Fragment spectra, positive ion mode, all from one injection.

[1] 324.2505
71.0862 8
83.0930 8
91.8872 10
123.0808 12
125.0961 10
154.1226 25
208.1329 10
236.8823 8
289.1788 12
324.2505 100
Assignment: Composition C17H35NNaO3+; not identified further. Another ion of the same compound would help confirm this. It comes off at 4.3 min.

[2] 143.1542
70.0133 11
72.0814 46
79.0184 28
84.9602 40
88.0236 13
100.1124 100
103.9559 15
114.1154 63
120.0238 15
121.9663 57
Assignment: Ion C8H19N2+, likely [M+H]+ of C8H18N2; structure open. It comes off at 4.3 min.
Annotated peaks: 72.0814 C4H10N+ (C4H9N lost); 100.1124 C6H14N+ (C2H5N lost)

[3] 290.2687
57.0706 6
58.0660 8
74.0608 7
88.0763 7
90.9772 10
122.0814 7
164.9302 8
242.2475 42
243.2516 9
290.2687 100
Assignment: Ion C16H36NO3+, likely [M+H]+ of C16H35NO3; structure open. This scan alone may not settle the call. It comes off at 4.3 min.
Annotated peaks: 57.0706 C4H9+; 58.0660 C3H8N+; 74.0608 C3H8NO+; 88.0763 C4H10NO+; 122.0814 C4H12NO3+; 242.2475 C15H32NO+ (CH4O2 lost); 290.2687 C16H36NO3+ (precursor)

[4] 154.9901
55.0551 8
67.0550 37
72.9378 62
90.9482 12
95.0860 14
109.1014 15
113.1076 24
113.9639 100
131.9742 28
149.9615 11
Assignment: Probably not a sample metabolite as such: iron adduct ion, FeC4H7N2O+. It comes off at 4.3 min.

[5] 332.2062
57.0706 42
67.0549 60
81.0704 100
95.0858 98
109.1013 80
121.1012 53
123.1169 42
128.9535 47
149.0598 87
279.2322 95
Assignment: Fragments with one fitting formula: 123.1169 C9H15+, 121.1012 C9H13+, 109.1013 C8H13+, 95.0858 C7H11+, 81.0704 C6H9+. No confident formula. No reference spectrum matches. It comes off at 4.3 min.

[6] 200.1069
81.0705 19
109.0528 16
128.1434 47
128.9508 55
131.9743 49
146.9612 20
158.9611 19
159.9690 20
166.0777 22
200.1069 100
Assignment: Ion formula probably C13H14NO+. This spectrum alone may not be enough to confirm it. Some main peaks are unassigned, so the spectrum may be mixed. It comes off at 4.3 min.

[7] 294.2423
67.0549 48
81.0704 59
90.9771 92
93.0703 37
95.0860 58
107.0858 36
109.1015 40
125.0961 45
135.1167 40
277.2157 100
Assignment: Tentatively the lipid FA 18:3;O amide (C18H31NO2, [M+H]+). It comes off at 4.4 min.
Annotated peaks: 67.0549 C5H7+; 81.0704 C6H9+; 93.0703 C7H9+; 95.0860 C7H11+; 107.0858 C8H11+; 109.1015 C8H13+; 125.0961 C8H13O+; 135.1167 C10H15+; 277.2157 C18H29O2+ (NH3 lost)

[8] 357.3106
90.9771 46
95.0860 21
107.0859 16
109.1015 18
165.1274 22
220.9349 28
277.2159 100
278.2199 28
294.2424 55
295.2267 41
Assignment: Ion formula probably C20H41N2O3+. Another ion of the same compound would help confirm this. Some main peaks are unassigned, so the spectrum may be mixed. It comes off at 4.4 min.

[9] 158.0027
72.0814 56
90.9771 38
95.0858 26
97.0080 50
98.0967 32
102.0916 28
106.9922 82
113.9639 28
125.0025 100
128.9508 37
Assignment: No confident formula. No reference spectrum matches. It comes off at 4.4 min.

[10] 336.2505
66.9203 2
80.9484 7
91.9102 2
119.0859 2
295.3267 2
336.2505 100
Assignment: Composition C18H35NNaO3+; not identified further. This scan alone may not settle the call. It comes off at 4.4 min.

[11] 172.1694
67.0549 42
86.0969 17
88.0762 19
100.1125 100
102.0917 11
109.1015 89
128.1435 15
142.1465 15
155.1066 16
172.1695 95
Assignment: Ion C10H22NO+, likely [M+H]+ of C10H21NO; structure open. It comes off at 4.5 min.
Annotated peaks: 67.0549 C5H7+; 86.0969 C5H12N+ (C5H10O lost); 88.0762 C4H10NO+ (C6H12 lost); 100.1125 C6H14N+ (C4H8O lost); 102.0917 C5H12NO+ (C5H10 lost); 109.1015 C8H13+ (C2H9NO lost); 128.1435 C8H18N+ (C2H4O lost); 172.1695 C10H22NO+ (precursor)

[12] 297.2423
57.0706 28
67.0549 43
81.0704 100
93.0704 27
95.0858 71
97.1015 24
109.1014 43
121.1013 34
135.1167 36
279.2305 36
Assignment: Tentatively the lipid FA 18:1;O2 (C18H34O4, [M+H-H2O]+). It comes off at 4.5 min.
Annotated peaks: 57.0706 C4H9+; 67.0549 C5H7+; 81.0704 C6H9+; 93.0704 C7H9+; 95.0858 C7H11+; 97.1015 C7H13+; 109.1014 C8H13+; 121.1013 C9H13+; 135.1167 C10H15+

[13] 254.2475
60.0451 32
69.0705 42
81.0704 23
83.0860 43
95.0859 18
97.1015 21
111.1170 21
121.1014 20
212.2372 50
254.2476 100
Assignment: Ion C16H32NO+, likely [M+H]+ of C16H31NO; structure open. It comes off at 4.5 min.
Annotated peaks: 60.0451 C2H6NO+; 69.0705 C5H9+; 81.0704 C6H9+; 83.0860 C6H11+; 95.0859 C7H11+; 97.1015 C7H13+; 111.1170 C8H15+; 121.1014 C9H13+; 212.2372 C14H30N+ (C2H2O lost); 254.2476 C16H32NO+ (precursor)
Ranked candidates for C16H31NO [M+H]+: N-[(E)-tetradec-2-enyl]acetamide, CCCCCCCCCCCC=CCNC(C)=O, p=0.22; other, p=0.78

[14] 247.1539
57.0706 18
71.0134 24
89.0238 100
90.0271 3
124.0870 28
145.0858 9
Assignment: Tentatively dibutyl (s)-malate, CCCCOC(=O)CC(O)C(=O)OCCCC (C12H22O5, [M+H]+). Likely class: Hydroxy acids and derivatives. It comes off at 4.5 min.
Annotated peaks: 57.0706 C4H9+; 71.0134 C3H3O2+; 89.0238 C3H5O3+; 145.0858 C7H13O3+
Ranked candidates for C12H22O5 [M+H]+: dibutyl (s)-malate, CCCCOC(=O)CC(O)C(=O)OCCCC, p=0.67; other, p=0.33

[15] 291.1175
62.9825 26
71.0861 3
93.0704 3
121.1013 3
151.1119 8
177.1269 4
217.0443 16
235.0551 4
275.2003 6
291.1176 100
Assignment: Neutral losses: C4H8 to 235.0551. Fragments with one fitting formula: 151.1119 C10H15O+, 121.1013 C9H13+, 93.0704 C7H9+, 71.0861 C5H11+. No confident formula. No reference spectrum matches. It comes off at 4.5 min.

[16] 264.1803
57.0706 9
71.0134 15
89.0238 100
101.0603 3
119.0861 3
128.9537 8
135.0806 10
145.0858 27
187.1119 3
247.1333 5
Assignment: [M+NH4]+ of C12H22O5, probably dibutyl (s)-malate, CCCCOC(=O)CC(O)C(=O)OCCCC. It comes off at 4.5 min.
Annotated peaks: 57.0706 C4H9+; 71.0134 C3H3O2+; 89.0238 C3H5O3+; 135.0806 C9H11O+; 145.0858 C7H13O3+
Ranked candidates for C12H22O5 [M+NH4]+: dibutyl (s)-malate, CCCCOC(=O)CC(O)C(=O)OCCCC, p=0.71; other, p=0.29

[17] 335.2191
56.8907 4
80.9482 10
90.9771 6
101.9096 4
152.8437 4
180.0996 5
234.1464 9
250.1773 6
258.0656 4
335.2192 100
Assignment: Composition C18H32NaO4+; not identified further. Another ion of the same compound would help confirm this. It comes off at 4.5 min.

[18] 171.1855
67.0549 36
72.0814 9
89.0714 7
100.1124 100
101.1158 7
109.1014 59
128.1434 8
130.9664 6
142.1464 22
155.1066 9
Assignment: Ion C10H23N2+, likely [M+H]+ of C10H22N2; structure open. It comes off at 4.5 min.
Annotated peaks: 67.0549 C5H7+; 72.0814 C4H10N+ (C6H13N lost); 100.1124 C6H14N+ (C4H9N lost); 128.1434 C8H18N+ (C2H5N lost)

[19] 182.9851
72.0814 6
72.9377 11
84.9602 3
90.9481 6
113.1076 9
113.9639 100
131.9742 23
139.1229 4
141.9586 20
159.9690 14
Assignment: Likely inorganic or metal-containing ion. It comes off at 4.5 min.

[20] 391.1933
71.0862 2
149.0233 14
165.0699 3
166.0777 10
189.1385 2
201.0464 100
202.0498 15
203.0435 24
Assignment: [M+H]+ of C25H27ClN2, probably Meclizine, Cc1cccc(CN2CCN(C(c3ccccc3)c3ccc(Cl)cc3)CC2)c1. Likely class: Benzene and substituted derivatives. It comes off at 4.5 min.
Annotated peaks: 201.0464 C13H10Cl+
Ranked candidates for C25H27ClN2 [M+H]+: Meclizine, Cc1cccc(CN2CCN(C(c3ccccc3)c3ccc(Cl)cc3)CC2)c1, p=0.89; Cc1ccccc1CN1CCN(C(c2ccccc2)c2ccc(Cl)cc2)CC1, p=0.03; other, p=0.08

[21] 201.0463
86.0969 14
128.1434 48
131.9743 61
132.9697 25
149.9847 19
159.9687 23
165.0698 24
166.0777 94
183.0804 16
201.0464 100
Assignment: Neutral losses: HCl to 165.0698. No confident formula. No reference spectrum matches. It comes off at 4.5 min.

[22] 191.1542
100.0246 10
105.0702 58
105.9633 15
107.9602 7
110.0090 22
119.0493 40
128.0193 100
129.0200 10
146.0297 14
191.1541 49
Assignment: Fragments with one fitting formula: 105.0702 C8H9+. No confident formula. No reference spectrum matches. It comes off at 4.5 min.

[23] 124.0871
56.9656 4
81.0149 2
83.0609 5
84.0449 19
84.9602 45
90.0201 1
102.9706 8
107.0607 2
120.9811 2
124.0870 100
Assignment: Ion formula probably C6H10N3+. This spectrum alone may not be enough to confirm it. It comes off at 4.6 min.

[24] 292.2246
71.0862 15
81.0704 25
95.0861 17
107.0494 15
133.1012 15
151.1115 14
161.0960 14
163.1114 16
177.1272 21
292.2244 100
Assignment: Fragments with one fitting formula: 95.0861 C7H11+, 81.0704 C6H9+. No confident formula. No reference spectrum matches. It comes off at 4.6 min.

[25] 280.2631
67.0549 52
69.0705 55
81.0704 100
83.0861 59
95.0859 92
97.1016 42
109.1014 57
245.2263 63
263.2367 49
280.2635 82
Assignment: Tentatively the lipid FA 18:2 amide (C18H33NO, [M+H]+). It comes off at 4.6 min.
Annotated peaks: 67.0549 C5H7+; 69.0705 C5H9+; 81.0704 C6H9+; 83.0861 C6H11+; 95.0859 C7H11+; 97.1016 C7H13+; 109.1014 C8H13+; 245.2263 C18H29+ (H2O + NH3 lost); 263.2367 C18H31O+ (NH3 lost); 280.2635 C18H34NO+ (precursor)

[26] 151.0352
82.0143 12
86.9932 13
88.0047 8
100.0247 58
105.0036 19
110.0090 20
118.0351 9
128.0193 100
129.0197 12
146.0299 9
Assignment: Probably not a sample metabolite as such: magnesium adduct ion, MgC5H7N2O2+. It comes off at 4.6 min.

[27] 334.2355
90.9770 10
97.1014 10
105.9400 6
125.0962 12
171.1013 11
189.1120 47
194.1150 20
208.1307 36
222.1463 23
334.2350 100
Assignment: Ion formula probably C18H33NNaO3+. This scan alone may not settle the call. It comes off at 4.6 min.
Annotated peaks: 97.1014 C7H13+; 125.0962 C8H13O+; 171.1013 C9H15O3+; 194.1150 C9H17NNaO2+; 208.1307 C10H19NNaO2+; 222.1463 C11H21NNaO2+; 334.2350 C18H33NNaO3+ (precursor)

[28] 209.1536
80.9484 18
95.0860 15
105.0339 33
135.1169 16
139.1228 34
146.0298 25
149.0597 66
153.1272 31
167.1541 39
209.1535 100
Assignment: Ion formula probably C13H21O2+. It comes off at 4.6 min.

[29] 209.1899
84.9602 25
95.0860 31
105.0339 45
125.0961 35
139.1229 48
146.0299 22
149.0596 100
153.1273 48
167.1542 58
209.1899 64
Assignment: Composition C14H25O+; not identified further. It comes off at 4.6 min.

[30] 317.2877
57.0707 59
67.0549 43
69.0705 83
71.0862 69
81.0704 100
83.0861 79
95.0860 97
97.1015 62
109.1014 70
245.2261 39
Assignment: Ion formula probably C18H38NO3+. What was isolated is the M+1 isotope of that ion. It comes off at 4.7 min.

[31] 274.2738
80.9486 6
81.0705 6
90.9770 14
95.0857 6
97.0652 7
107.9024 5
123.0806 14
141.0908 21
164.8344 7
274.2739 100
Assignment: Ion formula probably C16H36NO2+. It comes off at 4.7 min.

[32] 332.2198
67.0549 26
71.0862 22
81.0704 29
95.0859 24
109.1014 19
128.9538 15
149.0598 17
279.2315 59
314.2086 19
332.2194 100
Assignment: Ion formula probably C18H31NNaO3+. This scan alone may not settle the call. It comes off at 4.7 min.
Annotated peaks: 67.0549 C5H7+; 71.0862 C5H11+; 81.0704 C6H9+; 95.0859 C7H11+; 109.1014 C8H13+; 149.0598 C9H9O2+; 279.2315 C18H31O2+ (NNaO lost); 332.2194 C18H31NNaO3+ (precursor)

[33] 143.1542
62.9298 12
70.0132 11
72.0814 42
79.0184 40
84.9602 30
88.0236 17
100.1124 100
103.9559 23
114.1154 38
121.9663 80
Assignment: Ion C8H19N2+, likely [M+H]+ of C8H18N2; structure open. Some main peaks are unassigned, so the spectrum may be mixed. It comes off at 4.7 min.

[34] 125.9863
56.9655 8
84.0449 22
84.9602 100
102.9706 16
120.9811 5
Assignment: Probably not a sample metabolite as such: calcium adduct ion, CaC3H4NO2+. It comes off at 4.7 min.

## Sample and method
Organism: Homo sapiens
Mass spectrometer: Q Exactive
Study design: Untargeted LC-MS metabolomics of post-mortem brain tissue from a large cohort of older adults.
Material: brain tissue
Project: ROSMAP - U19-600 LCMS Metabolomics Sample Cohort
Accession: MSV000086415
